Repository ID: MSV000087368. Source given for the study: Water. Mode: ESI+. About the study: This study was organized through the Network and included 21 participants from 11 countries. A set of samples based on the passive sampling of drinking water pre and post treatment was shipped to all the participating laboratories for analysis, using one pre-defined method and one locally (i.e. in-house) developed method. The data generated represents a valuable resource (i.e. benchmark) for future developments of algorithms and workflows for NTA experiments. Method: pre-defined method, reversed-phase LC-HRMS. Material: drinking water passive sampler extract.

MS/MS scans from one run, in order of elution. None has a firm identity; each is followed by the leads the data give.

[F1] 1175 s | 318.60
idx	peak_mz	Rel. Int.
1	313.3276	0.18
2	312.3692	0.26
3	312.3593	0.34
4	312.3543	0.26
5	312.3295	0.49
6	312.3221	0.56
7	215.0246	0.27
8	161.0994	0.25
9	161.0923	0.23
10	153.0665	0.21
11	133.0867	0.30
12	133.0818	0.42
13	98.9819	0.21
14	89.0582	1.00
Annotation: No formula scored well. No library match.

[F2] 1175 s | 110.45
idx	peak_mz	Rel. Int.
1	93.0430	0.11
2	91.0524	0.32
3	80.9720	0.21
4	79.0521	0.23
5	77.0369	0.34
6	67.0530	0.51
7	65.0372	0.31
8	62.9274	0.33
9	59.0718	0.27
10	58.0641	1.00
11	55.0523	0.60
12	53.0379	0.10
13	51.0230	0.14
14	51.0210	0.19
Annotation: No formula scored well. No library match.

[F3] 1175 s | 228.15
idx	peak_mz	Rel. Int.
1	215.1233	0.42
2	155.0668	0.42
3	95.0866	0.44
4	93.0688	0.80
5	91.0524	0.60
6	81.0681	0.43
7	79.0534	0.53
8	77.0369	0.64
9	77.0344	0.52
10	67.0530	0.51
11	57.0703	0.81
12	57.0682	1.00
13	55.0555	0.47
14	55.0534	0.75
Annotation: Fragments with one fitting formula: 57.0703 C4H9+. No formula scored well. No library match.

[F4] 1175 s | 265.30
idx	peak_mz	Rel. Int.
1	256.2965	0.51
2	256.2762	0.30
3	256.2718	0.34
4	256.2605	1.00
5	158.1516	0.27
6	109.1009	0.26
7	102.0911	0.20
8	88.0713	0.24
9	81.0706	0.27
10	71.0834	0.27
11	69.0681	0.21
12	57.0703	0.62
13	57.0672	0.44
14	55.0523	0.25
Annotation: Fragments with one fitting formula: 57.0703 C4H9+. No formula scored well. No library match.

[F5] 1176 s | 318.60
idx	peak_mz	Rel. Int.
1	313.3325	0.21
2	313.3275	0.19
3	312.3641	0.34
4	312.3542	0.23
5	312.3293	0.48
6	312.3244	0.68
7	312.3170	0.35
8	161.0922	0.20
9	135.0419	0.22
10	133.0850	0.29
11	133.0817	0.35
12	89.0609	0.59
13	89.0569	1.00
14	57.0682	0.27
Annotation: No formula scored well. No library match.

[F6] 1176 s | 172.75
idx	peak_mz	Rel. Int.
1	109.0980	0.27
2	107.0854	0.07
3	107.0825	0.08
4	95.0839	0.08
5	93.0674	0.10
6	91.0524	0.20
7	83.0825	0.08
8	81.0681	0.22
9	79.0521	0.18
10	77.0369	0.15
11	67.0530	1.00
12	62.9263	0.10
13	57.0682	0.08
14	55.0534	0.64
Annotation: No formula scored well. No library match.

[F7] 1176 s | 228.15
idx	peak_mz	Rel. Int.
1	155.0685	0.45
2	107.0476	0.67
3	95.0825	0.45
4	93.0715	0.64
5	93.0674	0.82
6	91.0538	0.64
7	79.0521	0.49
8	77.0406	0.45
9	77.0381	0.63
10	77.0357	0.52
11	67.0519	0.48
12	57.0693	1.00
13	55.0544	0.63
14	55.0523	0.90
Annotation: Fragments with one fitting formula: 55.0544 C4H7+. No formula scored well. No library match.

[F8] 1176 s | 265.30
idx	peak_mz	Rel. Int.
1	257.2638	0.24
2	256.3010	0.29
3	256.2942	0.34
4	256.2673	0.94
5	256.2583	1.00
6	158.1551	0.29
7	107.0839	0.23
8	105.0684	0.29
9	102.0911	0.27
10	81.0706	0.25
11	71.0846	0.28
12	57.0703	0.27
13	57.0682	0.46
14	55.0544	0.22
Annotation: Fragments with one fitting formula: 57.0703 C4H9+, 55.0544 C4H7+. No formula scored well. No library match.

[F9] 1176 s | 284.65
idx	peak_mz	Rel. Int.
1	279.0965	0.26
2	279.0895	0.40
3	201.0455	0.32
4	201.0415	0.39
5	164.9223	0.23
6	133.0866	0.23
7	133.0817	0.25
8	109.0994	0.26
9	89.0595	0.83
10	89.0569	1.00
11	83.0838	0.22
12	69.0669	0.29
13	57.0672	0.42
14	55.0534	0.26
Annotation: No formula scored well. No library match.

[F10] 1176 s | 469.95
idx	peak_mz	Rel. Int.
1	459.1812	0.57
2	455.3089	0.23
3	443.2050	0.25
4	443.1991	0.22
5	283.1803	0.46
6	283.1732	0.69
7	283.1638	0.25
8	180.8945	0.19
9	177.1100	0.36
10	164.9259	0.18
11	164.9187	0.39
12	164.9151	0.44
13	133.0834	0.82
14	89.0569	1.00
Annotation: No formula scored well. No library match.

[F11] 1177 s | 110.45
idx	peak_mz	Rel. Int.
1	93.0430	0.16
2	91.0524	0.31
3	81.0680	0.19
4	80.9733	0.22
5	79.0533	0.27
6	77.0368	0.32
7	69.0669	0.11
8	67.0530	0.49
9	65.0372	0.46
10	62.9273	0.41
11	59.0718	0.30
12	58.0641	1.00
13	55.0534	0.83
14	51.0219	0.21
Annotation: No formula scored well. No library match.

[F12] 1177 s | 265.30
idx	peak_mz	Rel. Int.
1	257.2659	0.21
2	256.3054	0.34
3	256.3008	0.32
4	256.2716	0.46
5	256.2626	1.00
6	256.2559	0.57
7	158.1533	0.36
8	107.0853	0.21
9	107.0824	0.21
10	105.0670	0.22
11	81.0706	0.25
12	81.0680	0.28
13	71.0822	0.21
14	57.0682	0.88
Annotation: No formula scored well. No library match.

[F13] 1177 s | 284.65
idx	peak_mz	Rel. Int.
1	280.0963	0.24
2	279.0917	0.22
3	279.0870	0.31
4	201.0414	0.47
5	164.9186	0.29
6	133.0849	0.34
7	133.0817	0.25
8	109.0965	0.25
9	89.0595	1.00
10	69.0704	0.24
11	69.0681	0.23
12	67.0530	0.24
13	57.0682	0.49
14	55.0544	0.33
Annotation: Fragments with one fitting formula: 69.0704 C5H9+, 55.0544 C4H7+. No formula scored well. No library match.

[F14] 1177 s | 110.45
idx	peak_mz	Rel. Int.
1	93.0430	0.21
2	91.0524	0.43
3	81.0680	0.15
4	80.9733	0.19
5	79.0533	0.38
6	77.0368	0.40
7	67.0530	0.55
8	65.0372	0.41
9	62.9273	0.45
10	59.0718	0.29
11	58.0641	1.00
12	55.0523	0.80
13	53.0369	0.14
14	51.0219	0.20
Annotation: No formula scored well. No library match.

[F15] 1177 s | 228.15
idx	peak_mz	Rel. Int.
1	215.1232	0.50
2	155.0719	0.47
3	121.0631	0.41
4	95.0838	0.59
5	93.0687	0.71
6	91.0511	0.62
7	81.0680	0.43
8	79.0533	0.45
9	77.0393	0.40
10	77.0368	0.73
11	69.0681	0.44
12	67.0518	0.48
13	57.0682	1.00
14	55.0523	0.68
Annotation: No formula scored well. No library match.

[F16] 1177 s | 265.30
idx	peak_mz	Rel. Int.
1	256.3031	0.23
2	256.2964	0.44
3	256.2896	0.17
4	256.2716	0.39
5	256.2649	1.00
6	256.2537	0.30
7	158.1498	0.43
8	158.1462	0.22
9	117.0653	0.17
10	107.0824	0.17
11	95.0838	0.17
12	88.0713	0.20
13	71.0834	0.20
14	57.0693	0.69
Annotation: No formula scored well. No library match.

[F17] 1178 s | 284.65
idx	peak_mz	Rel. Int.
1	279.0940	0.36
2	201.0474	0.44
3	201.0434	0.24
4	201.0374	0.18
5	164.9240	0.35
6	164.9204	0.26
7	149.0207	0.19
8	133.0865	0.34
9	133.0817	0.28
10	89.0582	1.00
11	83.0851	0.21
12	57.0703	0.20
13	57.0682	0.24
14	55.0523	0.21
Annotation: Fragments with one fitting formula: 57.0703 C4H9+. No formula scored well. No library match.

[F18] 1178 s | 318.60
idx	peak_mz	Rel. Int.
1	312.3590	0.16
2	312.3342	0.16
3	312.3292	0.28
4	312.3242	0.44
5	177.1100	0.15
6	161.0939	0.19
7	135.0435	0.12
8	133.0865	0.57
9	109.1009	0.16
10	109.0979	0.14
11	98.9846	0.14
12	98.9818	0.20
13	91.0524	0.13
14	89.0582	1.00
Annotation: Fragments with one fitting formula: 109.1009 C8H13+. No formula scored well. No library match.

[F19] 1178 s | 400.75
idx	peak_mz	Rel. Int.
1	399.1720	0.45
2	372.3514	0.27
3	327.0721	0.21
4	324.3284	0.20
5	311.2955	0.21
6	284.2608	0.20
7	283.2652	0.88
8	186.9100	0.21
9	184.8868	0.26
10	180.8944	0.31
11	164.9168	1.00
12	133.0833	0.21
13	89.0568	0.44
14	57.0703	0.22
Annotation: Fragments with one fitting formula: 57.0703 C4H9+. No formula scored well. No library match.

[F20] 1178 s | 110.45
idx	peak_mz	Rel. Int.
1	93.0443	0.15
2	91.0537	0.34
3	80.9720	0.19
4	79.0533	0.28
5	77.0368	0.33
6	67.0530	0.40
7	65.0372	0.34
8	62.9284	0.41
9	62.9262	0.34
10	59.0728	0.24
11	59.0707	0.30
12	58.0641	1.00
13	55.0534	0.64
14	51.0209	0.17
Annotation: No formula scored well. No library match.

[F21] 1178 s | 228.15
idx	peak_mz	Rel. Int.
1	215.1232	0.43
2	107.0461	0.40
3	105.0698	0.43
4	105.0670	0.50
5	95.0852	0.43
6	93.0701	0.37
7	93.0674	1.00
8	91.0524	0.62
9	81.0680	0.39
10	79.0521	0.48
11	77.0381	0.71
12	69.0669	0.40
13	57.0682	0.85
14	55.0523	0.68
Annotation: Fragments with one fitting formula: 105.0698 C8H9+, 95.0852 C7H11+, 93.0701 C7H9+. No formula scored well. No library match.

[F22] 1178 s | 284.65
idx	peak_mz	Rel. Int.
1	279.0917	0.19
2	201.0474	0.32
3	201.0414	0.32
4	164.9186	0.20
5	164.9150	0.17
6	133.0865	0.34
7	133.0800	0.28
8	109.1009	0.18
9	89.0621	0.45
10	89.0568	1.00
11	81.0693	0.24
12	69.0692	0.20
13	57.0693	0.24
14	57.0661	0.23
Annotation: No formula scored well. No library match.

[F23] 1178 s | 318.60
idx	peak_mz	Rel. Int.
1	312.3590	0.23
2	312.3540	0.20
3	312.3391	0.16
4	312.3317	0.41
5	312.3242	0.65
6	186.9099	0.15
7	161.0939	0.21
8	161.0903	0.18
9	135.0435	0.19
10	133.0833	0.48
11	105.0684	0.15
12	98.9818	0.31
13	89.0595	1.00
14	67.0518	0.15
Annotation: Fragments with one fitting formula: 89.0595 C4H9O2+. Commonly read as 89.0595 (polyethylene glycol unit), though other structures fit. No formula scored well. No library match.

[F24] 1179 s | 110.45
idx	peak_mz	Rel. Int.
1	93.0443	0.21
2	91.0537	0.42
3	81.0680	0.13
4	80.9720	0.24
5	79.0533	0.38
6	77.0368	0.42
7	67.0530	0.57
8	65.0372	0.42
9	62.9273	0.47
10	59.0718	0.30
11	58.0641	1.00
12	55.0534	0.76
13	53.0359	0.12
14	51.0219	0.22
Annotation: No formula scored well. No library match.

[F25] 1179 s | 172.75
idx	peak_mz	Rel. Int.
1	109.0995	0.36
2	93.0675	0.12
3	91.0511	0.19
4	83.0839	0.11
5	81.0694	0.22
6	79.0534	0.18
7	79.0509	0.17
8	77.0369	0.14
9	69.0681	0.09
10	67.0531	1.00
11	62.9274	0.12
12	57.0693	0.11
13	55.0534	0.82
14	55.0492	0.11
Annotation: No formula scored well. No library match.

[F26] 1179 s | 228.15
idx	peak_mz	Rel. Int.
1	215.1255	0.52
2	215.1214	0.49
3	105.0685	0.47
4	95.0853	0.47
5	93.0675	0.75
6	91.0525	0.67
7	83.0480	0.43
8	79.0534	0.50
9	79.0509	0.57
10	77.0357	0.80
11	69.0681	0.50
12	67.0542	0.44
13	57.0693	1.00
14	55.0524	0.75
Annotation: Fragments with one fitting formula: 95.0853 C7H11+, 67.0542 C5H7+. No formula scored well. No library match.

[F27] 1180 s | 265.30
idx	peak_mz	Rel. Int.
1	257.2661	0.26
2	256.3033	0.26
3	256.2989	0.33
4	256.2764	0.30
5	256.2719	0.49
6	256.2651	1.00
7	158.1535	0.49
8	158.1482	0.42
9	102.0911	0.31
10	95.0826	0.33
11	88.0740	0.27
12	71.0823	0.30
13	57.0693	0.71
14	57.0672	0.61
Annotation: No formula scored well. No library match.

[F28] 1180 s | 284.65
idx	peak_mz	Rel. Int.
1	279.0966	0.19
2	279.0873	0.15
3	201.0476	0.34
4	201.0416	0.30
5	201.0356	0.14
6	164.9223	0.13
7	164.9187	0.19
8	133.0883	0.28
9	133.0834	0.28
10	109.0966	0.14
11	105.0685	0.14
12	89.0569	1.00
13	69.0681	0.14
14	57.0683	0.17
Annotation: No formula scored well. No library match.

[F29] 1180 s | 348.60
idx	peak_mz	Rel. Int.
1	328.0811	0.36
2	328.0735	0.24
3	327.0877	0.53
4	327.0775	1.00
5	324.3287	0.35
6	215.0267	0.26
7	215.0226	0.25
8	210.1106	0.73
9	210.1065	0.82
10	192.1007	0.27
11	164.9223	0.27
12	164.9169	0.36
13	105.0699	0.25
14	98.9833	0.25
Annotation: Fragments with one fitting formula: 105.0699 C8H9+. No formula scored well. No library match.
